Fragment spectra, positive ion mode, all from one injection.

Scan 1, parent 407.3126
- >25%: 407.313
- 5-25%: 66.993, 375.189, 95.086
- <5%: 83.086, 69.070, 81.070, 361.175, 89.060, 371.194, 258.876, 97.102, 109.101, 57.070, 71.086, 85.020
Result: Composition C23H44NaO4+; not identified further. This ion alone may not settle the call. Observed at 36.9 min.

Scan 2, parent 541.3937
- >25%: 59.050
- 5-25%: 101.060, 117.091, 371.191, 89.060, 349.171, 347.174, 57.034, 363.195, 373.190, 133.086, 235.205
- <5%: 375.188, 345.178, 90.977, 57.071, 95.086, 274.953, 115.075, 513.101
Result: [M+H]+ of C27H56O10; best candidate, uncertain: PPG (9), CC(O)COC(C)COC(C)COC(C)COC(C)COC(C)COC(C)COC(C)COC(C)CO. Estimated probability 0.52. Observed at 36.9 min.
Peaks: 371.191 C15H31O10+; 235.205 C16H27O+; 133.086 C6H13O3+; 117.091 C6H13O2+; 101.060 C5H9O2+; 89.060 C4H9O2+; 59.050 C3H7O+; 57.034 C3H5O+
Chance of each structure for C27H56O10 [M+H]+: 0.52 PPG (9), CC(O)COC(C)COC(C)COC(C)COC(C)COC(C)COC(C)COC(C)COC(C)CO; 0.48 none of these

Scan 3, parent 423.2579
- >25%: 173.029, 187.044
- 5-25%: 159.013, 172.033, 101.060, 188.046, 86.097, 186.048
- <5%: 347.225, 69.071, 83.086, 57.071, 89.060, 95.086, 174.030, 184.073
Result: Small ions: 101.060 C5H9O2+, 86.097 C5H12N+. Observed at 36.9 min.

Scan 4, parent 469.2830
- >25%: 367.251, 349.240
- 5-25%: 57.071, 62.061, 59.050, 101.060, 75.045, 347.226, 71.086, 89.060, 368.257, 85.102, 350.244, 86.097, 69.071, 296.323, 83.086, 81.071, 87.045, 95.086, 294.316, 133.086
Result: Small ions: 101.060 C5H9O2+, 95.086 C7H11+, 89.060 C4H9O2+, 87.045 C4H7O2+, 86.097 C5H12N+, 85.102 C6H13+, 83.086 C6H11+, 81.071 C6H9+, 75.045 C3H7O2+, 71.086 C5H11+, 69.071 C5H9+, 62.061 C2H8NO+, 59.050 C3H7O+. Formula candidates: C31H37N2O2+, score 0.14. Observed at 36.9 min.

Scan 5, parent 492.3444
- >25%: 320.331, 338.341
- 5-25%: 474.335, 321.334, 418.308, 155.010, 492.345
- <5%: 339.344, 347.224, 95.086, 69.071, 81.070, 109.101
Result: Composition C25H51NO6P+; not identified further. Observed at 36.9 min.

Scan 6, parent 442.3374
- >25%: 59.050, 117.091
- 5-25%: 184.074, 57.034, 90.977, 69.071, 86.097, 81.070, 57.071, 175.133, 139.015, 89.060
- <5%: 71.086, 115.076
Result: [M+NH4]+ of C21H44O8; probably PPG (7), CC(O)COC(C)COC(C)COC(C)COC(C)COC(C)COC(C)CO or a near isomer. Estimated probability 0.90. Observed at 36.9 min.
Peaks: 184.074 C9H12O4+•; 175.133 C9H19O3+; 117.091 C6H13O2+; 115.076 C6H11O2+; 89.060 C4H9O2+; 81.070 C6H9+; 71.086 C5H11+; 69.071 C5H9+; 59.050 C3H7O+; 57.071 C4H9+; 57.034 C3H5O+
Chance of each structure for C21H44O8 [M+NH4]+: 0.33 PPG (7), CC(O)COC(C)COC(C)COC(C)COC(C)COC(C)COC(C)CO; 0.06 CC(O)COCC(C)OCC(C)OCC(C)OCC(C)OCC(C)OCC(C)O; 0.61 none of these

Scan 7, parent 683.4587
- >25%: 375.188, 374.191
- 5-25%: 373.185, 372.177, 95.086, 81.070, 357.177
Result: Small ions: 95.086 C7H11+, 81.070 C6H9+. Formula candidates: C35H63N4O9+, score 0.14. Observed at 36.9 min.

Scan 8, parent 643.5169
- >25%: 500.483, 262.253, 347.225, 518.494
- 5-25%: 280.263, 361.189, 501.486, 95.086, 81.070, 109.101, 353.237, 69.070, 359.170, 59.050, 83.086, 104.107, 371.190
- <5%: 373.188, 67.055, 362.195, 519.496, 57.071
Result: [M+H]+ of C36H71N2O5P; a weak lead is CCCCCCCCCC=CCCC=CC(O)C(COP(=O)(O)CCN)NC(=O)CCCCCCCCCCCCCCC or something close to it. Class: Sphingolipids. Estimated probability 0.52. Observed at 36.9 min.
Peaks: 518.494 C34H64NO2+; 500.483 C34H62NO+; 361.189 C16H30N2O5P+; 280.263 C18H34NO+; 262.253 C18H32N+; 109.101 C8H13+; 104.107 C5H14NO+; 95.086 C7H11+; 83.086 C6H11+; 81.070 C6H9+; 69.070 C5H9+; 67.055 C5H7+; 59.050 C3H7O+; 57.071 C4H9+
Chance of each structure for C36H71N2O5P [M+H]+: 0.37 CCCCCCCCCC=CCCC=CC(O)C(COP(=O)(O)CCN)NC(=O)CCCCCCCCCCCCCCC; 0.63 none of these

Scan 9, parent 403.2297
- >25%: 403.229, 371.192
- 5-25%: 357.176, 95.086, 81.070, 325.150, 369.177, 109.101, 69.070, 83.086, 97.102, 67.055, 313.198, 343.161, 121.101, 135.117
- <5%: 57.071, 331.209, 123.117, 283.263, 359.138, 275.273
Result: Likely metal adduct ion. Estimated probability 0.53. Observed at 36.9 min.

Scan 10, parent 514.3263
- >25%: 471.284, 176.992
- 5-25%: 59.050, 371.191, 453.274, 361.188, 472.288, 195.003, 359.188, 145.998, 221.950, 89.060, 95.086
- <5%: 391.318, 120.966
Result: Tentatively the lipid LPE O-20:2 (C25H50NO6P, [M+Na]+). Estimated probability 0.68. Observed at 36.9 min.
Peaks: 471.284 C23H45NaO6P+ loss of C2H5N; 453.274 C23H43NaO5P+ loss of C2H7NO; 391.318 C23H44NaO3+; 195.003 C3H9NaO6P+; 176.992 C3H7NaO5P+; 145.998 C2H6NNaO3P+; 95.086 C7H11+; 59.050 C3H7O+

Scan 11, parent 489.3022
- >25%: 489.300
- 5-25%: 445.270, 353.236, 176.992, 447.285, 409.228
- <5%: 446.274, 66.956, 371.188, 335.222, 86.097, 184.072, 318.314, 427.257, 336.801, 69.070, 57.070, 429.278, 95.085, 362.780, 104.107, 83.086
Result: Small ions: 104.107 C5H14NO+, 95.085 C7H11+, 86.097 C5H12N+, 83.086 C6H11+, 69.070 C5H9+, 57.070 C4H9+. Observed at 36.9 min.

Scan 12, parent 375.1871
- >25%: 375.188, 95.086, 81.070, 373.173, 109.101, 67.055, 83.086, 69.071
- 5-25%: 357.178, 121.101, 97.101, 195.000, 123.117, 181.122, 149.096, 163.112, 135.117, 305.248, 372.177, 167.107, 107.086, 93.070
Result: Mass differences fit H2O to 357.178. Formula candidates: C15H27N4O7+, score 0.61; C14H31O11+, score 0.35. The first would be C15H26N4O7 as [M+H]+. Under C15H27N4O7+: peaks explained: 357.178 C15H25N4O6+, 181.122 C11H17O2+, 167.107 C10H15O2+, 163.112 C11H15O+, 149.096 C10H13O+, 135.117 C10H15+, 123.117 C9H15+, 121.101 C9H13+, 109.101 C8H13+, 107.086 C8H11+, 97.101 C7H13+, 95.086 C7H11+, 93.070 C7H9+, 83.086 C6H11+, 81.070 C6H9+, 69.071 C5H9+, 67.055 C5H7+. Observed at 36.9 min.

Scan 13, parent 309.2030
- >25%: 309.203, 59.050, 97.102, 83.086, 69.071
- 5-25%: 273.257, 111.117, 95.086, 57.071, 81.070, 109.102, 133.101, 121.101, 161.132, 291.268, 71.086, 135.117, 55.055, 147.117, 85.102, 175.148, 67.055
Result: Tentative composition C16H30NaO4+. Estimated probability 0.64. Observed at 36.9 min.
Peaks: 309.203 C16H30NaO4+ (precursor); 175.148 C13H19+; 161.132 C12H17+; 147.117 C11H15+; 135.117 C10H15+; 133.101 C10H13+; 121.101 C9H13+; 111.117 C8H15+; 109.102 C8H13+; 97.102 C7H13+; 95.086 C7H11+; 85.102 C6H13+; 83.086 C6H11+; 81.070 C6H9+; 71.086 C5H11+; 69.071 C5H9+; 67.055 C5H7+; 59.050 C3H7O+; 57.071 C4H9+; 55.055 C4H7+
Chance of each structure for C16H30O4 [M+Na]+: 0.20 3-butanoyloxydodecanoic acid, CCCCCCCCCC(CC(=O)O)OC(=O)CCC; 0.80 none of these

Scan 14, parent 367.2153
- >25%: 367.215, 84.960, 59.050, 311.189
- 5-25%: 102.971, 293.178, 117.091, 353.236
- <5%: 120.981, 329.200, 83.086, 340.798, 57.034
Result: Small ions: 117.091 C6H13O2+, 59.050 C3H7O+. Observed at 37.0 min.

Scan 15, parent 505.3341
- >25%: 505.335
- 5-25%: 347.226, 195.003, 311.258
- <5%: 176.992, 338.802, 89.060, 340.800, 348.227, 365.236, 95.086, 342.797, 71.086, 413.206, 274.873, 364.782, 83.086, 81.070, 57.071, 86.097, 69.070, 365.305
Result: Tentative composition C24H50NaO9+. This ion alone may not settle the call. Observed at 37.0 min.

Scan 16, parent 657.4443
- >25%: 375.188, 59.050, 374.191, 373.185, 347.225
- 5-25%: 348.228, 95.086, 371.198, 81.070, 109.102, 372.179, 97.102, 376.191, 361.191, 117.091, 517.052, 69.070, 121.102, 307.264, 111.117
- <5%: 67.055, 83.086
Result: Small ions: 121.102 C9H13+, 117.091 C6H13O2+, 111.117 C8H15+, 109.102 C8H13+, 97.102 C7H13+, 95.086 C7H11+, 81.070 C6H9+, 69.070 C5H9+, 59.050 C3H7O+. Observed at 37.0 min.

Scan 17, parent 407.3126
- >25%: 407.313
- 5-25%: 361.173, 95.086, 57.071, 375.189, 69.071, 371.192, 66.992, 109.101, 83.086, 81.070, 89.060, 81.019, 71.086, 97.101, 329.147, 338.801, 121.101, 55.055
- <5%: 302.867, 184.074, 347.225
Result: Tentative composition C23H44NaO4+. This ion alone may not settle the call. Estimated probability 0.63. Observed at 37.0 min.
Peaks: 407.313 C23H44NaO4+ (precursor); 121.101 C9H13+; 109.101 C8H13+; 97.101 C7H13+; 95.086 C7H11+; 83.086 C6H11+; 81.070 C6H9+; 81.019 CH5O4+; 71.086 C5H11+; 69.071 C5H9+; 57.071 C4H9+; 55.055 C4H7+

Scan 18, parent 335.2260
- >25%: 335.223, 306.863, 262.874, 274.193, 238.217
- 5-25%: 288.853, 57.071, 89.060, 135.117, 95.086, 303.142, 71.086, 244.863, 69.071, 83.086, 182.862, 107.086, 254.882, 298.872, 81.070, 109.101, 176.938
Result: Small ions: 135.117 C10H15+, 109.101 C8H13+, 107.086 C8H11+, 95.086 C7H11+, 89.060 C4H9O2+, 83.086 C6H11+, 81.070 C6H9+, 71.086 C5H11+, 69.071 C5H9+. Often a marker: 89.060 (polyethylene glycol unit); isomers are possible. Observed at 37.0 min.

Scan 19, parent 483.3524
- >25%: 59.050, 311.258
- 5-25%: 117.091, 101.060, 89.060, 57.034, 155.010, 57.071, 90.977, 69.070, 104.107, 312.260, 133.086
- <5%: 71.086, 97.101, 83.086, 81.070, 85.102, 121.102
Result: [M+H]+ of C24H50O9; probably PPG (8), CC(O)COC(C)COC(C)COC(C)COC(C)COC(C)COC(C)COC(C)CO or a near isomer. Estimated probability 0.81. Observed at 37.0 min.
Peaks: 133.086 C6H13O3+; 117.091 C6H13O2+; 101.060 C5H9O2+; 97.101 C7H13+; 89.060 C4H9O2+; 83.086 C6H11+; 81.070 C6H9+; 71.086 C5H11+; 69.070 C5H9+; 59.050 C3H7O+; 57.071 C4H9+; 57.034 C3H5O+
Chance of each structure for C24H50O9 [M+H]+: 0.23 PPG (8), CC(O)COC(C)COC(C)COC(C)COC(C)COC(C)COC(C)COC(C)CO; 0.13 CC(O)COC(C)COC(C)COC(C)COCC(C)OCC(C)OCC(C)OCC(C)O; 0.64 none of these

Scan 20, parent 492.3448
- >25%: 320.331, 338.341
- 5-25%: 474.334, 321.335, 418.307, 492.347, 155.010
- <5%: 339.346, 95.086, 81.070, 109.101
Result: Composition C25H51NO6P+; not identified further. Observed at 37.0 min.

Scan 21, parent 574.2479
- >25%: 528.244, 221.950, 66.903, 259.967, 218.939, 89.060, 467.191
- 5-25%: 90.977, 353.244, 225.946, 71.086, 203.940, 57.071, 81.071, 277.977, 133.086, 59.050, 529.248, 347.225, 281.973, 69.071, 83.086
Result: Mass differences fit CH2O2 to 528.244. Small ions: 133.086 C6H13O3+, 89.060 C4H9O2+, 83.086 C6H11+, 81.071 C6H9+, 71.086 C5H11+, 69.071 C5H9+, 59.050 C3H7O+. Often a marker: 89.060 (polyethylene glycol unit); isomers are possible. Observed at 37.0 min.

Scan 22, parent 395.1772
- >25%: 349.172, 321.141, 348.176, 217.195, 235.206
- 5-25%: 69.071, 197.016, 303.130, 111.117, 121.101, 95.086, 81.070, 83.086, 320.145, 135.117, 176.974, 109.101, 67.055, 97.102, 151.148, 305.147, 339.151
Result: Mass differences fit CH2O2 to 349.172. Small ions: 135.117 C10H15+, 121.101 C9H13+, 111.117 C8H15+, 109.101 C8H13+, 97.102 C7H13+, 95.086 C7H11+, 83.086 C6H11+, 81.070 C6H9+, 69.071 C5H9+, 67.055 C5H7+. Observed at 37.0 min.

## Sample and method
Organism or sample type: Bathymodiolus azoricus
Acquired on: Q Exactive
Preparation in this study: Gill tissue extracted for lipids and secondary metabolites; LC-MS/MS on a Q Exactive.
Material: gill tissue
Dataset: Bathymodiolus comp
